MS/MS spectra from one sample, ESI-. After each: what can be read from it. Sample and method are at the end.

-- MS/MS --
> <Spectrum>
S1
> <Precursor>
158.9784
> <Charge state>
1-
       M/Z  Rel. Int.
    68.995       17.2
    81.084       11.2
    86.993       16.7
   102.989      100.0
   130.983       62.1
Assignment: Reads as magnesium adduct ion (MgC3H3O6-). (p = 0.86). It comes off at 5.6 min. CE 35.

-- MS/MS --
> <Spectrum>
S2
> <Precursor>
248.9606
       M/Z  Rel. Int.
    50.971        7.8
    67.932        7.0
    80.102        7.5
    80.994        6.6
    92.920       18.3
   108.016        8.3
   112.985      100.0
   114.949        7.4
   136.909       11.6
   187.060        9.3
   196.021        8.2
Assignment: Reads as inorganic or metal-containing ion. A better scan would help confirm this. (p = 0.78). It comes off at 5.7 min. CE 35.

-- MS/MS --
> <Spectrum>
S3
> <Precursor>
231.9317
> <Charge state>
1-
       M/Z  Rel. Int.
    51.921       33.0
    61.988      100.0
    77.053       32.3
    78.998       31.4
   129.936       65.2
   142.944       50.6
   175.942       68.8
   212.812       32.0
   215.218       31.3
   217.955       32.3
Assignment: Reads as inorganic or metal-containing ion. (p = 0.65). It comes off at 5.7 min. CE 35.

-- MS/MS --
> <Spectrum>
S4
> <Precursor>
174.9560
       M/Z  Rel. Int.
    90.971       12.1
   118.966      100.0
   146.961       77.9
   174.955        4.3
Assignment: Reads as calcium adduct ion (CaC3H3O6-). (p = 0.89). It comes off at 5.7 min. CE 35.

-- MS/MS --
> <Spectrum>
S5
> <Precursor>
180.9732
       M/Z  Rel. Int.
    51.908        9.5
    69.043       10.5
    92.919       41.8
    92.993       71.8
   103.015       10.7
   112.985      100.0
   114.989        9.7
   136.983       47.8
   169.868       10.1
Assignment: Reads as inorganic or metal-containing ion. (p = 0.80). It comes off at 5.7 min. CE 35.

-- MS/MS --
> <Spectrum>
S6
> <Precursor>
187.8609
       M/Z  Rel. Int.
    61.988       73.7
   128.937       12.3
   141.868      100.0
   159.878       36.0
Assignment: Reads as inorganic or metal-containing ion. (p = 0.80). It comes off at 5.7 min. CE 35.

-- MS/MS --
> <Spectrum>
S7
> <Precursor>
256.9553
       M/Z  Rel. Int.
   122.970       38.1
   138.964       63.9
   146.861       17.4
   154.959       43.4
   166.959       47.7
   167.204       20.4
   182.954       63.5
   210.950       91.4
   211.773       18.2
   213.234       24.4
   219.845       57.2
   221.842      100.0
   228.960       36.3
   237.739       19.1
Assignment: Reads as inorganic or metal-containing ion. (p = 0.80). It comes off at 5.7 min. CE 35.

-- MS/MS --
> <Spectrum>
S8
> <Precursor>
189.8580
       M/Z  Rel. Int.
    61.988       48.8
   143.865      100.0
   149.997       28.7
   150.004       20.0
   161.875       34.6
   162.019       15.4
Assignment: Reads as inorganic or metal-containing ion. A better scan would help confirm this. (p = 0.78). It comes off at 5.7 min. CE 35.

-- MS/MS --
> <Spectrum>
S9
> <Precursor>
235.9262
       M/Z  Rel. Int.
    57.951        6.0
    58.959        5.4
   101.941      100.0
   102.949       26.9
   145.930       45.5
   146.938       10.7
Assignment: Reads as inorganic or metal-containing ion. (p = 0.80). It comes off at 5.7 min. CE 35.

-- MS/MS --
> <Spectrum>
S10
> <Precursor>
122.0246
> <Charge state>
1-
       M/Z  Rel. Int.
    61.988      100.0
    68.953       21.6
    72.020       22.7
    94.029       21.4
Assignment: Ion formula probably C6H4NO2-. A better scan would help confirm this. Much of the strong signal is not assigned to this ion. It comes off at 5.7 min. CE 35.

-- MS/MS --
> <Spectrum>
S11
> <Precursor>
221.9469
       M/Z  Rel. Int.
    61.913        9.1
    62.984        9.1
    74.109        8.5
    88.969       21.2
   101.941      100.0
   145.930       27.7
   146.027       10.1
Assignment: Reads as inorganic or metal-containing ion. (p = 0.80). It comes off at 5.7 min. CE 35.

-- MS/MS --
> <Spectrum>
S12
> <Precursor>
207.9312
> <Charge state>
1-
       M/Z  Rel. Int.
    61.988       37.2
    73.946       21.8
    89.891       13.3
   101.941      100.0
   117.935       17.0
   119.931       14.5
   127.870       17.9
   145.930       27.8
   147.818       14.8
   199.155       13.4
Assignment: Reads as inorganic or metal-containing ion. (p = 0.80). It comes off at 5.7 min. CE 35.

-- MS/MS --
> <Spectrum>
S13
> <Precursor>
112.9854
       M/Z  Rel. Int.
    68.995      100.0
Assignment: [M-H]- of C2HF3O2; best candidate, uncertain: Trifluoroacetic acid, O=C(O)C(F)(F)F. Likely class: Carboxylic acids and derivatives. (p = 0.58). It comes off at 5.7 min. CE 35.
Peak formulas, by exact mass: 68.995 CF3- loss of CO2
Structure candidates for C2HF3O2 [M-H]-, most likely first: Trifluoroacetic acid, O=C(O)C(F)(F)F 0.58; not listed 0.42

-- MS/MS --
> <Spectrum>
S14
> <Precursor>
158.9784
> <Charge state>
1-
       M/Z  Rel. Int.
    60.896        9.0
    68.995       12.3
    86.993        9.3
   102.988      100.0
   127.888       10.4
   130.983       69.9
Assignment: Reads as magnesium adduct ion (MgC3H3O6-). A better scan would help confirm this. (p = 0.84). It comes off at 5.7 min. CE 35.

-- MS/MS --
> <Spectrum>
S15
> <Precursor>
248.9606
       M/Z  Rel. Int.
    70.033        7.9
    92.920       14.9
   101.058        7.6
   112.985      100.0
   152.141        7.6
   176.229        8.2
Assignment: Reads as inorganic or metal-containing ion. A better scan would help confirm this. (p = 0.78). It comes off at 5.7 min. CE 35.

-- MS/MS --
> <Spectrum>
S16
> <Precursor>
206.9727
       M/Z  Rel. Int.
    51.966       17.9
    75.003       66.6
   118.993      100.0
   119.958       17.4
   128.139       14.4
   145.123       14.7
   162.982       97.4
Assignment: Reads as inorganic or metal-containing ion. A better scan would help confirm this. (p = 0.78). It comes off at 5.7 min. CE 35.

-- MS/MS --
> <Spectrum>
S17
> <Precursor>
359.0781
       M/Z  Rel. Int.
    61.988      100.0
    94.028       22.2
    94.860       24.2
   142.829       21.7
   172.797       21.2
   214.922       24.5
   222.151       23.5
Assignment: Reads as inorganic or metal-containing ion. (p = 0.65). It comes off at 5.7 min. CE 35.

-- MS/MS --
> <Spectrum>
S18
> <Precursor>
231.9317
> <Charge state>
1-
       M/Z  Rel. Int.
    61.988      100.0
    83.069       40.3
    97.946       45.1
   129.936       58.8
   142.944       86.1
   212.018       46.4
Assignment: Reads as inorganic or metal-containing ion. (p = 0.80). It comes off at 5.7 min. CE 35.

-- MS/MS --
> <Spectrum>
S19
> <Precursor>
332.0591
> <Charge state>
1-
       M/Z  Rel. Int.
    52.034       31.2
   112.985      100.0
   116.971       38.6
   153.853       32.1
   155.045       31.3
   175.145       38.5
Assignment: Ion formula probably C11H15ClN5O3S-. This ion alone may not settle the call. Much of the strong signal is not assigned to this ion. It comes off at 5.7 min. CE 35.

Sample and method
Species: Vibrio cholerae
Acquired on: Thermo Fusion Orbitrap
Strain: N16961 background
Method: rp neg
Material: bacterial cells
Dataset: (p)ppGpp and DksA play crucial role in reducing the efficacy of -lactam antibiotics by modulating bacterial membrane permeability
